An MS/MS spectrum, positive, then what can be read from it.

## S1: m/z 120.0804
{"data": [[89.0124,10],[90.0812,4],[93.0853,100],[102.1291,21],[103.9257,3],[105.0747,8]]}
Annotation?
Tentative composition C8H10N+. This scan alone may not settle the call. Much of the strong signal is not assigned to this ion. Observed at 8.3 min.

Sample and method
Species: Homo sapiens
Instrument: LTQ Orbitrap Velos (Thermo Scientific)
Sample: material: maternal plasma
Title: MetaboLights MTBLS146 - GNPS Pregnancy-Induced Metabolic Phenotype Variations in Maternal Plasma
